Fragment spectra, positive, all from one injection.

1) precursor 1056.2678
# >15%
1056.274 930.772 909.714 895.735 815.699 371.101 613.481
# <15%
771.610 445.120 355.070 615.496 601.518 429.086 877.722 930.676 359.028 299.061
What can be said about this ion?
Reads as siloxane background ion. A better scan would help confirm this. Confidence 0.91. Retention 8.6 min.

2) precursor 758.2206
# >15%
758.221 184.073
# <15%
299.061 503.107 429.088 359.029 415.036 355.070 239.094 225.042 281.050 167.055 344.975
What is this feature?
Reads as siloxane background ion. Confidence 0.95. Retention 8.6 min.

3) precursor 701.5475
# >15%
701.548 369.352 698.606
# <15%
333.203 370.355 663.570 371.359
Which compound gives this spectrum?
Tentative composition C45H74NaO4+. Another ion of the same compound would help confirm this. Confidence 0.64. Retention 8.7 min.

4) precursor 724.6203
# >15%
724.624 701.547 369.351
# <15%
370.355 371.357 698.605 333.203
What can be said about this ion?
Fragments: 698.605 C45H80NO4+, 369.351 C27H45+. C47H82NO4+; most likely C47H78O4 as [M+NH4]+. No structure assigned. Retention 8.7 min.

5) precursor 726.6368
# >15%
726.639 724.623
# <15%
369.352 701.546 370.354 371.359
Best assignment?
Tentative composition C47H84NO4+. Retention 8.7 min.

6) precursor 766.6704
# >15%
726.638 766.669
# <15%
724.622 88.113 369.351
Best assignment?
Neutral losses: C3H6 to 724.622. By mass alone: 88.113 C5H14N+. Retention 8.8 min.

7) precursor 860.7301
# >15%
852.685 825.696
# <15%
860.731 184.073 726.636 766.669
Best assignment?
Neutral losses: H2O + NH3 to 825.696. Composition C53H98NO7+; not identified further. A better scan would help confirm this. Some main peaks are unassigned, so the spectrum may be mixed. Retention 8.8 min.

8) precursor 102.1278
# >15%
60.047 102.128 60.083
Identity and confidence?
Tentative composition C6H16N+. Some main peaks are unassigned, so the spectrum may be mixed. Retention 8.8 min.

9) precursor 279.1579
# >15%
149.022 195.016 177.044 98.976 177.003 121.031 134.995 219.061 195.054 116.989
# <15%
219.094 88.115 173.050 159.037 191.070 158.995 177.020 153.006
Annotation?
Composition C16H23O4+; not identified further. Some main peaks are unassigned, so the spectrum may be mixed. Retention 8.8 min.

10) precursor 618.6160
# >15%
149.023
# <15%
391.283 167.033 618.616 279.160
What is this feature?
Tentative composition C41H80NO2+. Some main peaks are unassigned, so the spectrum may be mixed. Retention 8.8 min.

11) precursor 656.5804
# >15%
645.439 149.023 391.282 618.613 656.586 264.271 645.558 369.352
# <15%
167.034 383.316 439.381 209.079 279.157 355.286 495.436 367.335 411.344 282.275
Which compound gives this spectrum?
Tentative composition C39H78NO6+. A better scan would help confirm this. Some main peaks are unassigned, so the spectrum may be mixed. Retention 8.8 min.

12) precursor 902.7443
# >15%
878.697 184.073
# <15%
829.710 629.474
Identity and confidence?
Composition C55H100NO8+; not identified further. A better scan would help confirm this. Some main peaks are unassigned, so the spectrum may be mixed. Retention 8.8 min.

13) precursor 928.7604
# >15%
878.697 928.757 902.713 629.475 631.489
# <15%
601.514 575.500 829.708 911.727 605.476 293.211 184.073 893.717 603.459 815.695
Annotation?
Tentative composition C57H102NO8+. Retention 8.8 min.

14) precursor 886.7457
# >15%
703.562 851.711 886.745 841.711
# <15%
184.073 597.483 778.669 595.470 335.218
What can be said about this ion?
Neutral losses: H2O + NH3 to 851.711. Composition C55H100NO7+; not identified further. Likely class: Glycerolipids. A better scan would help confirm this. Confidence 0.94. Retention 8.8 min.

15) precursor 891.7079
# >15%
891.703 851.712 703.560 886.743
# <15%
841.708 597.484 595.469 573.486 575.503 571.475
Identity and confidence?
Tentative composition C55H96NaO7+. Retention 8.8 min.

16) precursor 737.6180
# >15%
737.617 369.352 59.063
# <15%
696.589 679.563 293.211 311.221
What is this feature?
Tentative composition C47H81N2O4+. Another ion of the same compound would help confirm this. Confidence 0.76. Retention 8.9 min.

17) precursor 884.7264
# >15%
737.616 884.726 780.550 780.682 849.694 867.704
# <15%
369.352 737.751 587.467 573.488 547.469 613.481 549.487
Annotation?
Neutral losses: NH3 to 867.704, H2O + NH3 to 849.694. Retention 8.9 min.

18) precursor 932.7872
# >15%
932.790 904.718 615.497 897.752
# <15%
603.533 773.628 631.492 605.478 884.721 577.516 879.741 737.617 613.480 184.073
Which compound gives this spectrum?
Neutral losses: H2O + NH3 to 897.752. Composition C57H106NO8+; not identified further. A better scan would help confirm this. Retention 8.9 min.

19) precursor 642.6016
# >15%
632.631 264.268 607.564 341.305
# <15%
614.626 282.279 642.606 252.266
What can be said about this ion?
Neutral losses: H2O + NH3 to 607.564. Composition C39H80NO5+; not identified further. Likely class: Glycerolipids. Confidence 1.00. Retention 8.9 min.

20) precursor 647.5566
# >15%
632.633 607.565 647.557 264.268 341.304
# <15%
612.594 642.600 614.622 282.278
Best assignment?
Composition C39H76NaO5+; not identified further. Another ion of the same compound would help confirm this. Retention 8.9 min.

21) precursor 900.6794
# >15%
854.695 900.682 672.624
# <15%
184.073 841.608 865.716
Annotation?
Tentative composition C52H96NNaO7P+. Another ion of the same compound would help confirm this. Retention 8.9 min.

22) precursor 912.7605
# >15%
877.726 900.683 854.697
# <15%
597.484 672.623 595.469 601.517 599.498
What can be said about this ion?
Neutral losses: H2O + NH3 to 877.726. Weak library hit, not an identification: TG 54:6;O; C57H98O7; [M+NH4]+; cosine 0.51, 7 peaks. Retention 8.9 min.

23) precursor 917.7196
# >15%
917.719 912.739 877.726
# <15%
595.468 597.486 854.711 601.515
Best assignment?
Tentative composition C57H98NaO7+. Another ion of the same compound would help confirm this. Retention 8.9 min.

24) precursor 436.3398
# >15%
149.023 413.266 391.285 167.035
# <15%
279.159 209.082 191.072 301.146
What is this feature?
Tentative composition C26H46NO4+. Likely class: Benzene and substituted derivatives. A better scan would help confirm this. Confidence 0.73. Retention 9.0 min.
Structure candidates for C26H42O4 [M+NH4]+, most likely first: Diisononyl phthalate, CC(C)CCCCCCOC(=O)c1ccccc1C(=O)OCCCCCCC(C)C 32%; Dinonyl phthalate, CCCCCCCCCOC(=O)c1ccccc1C(=O)OCCCCCCCCC 4%; Octyl decyl phthalate, CCCCCCCCCCOC(=O)c1ccccc1C(=O)OCCCCCCCC 3%; 2-octadecoxycarbonylbenzoic acid, CCCCCCCCCCCCCCCCCCOC(=O)c1ccccc1C(=O)O 3%; not listed 58%

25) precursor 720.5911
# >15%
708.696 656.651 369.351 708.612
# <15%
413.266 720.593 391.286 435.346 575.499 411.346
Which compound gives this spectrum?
Tentative composition C47H78NO4+. A better scan would help confirm this. Some main peaks are unassigned, so the spectrum may be mixed. Retention 9.0 min.

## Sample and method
Run type: pooled QC
Dataset: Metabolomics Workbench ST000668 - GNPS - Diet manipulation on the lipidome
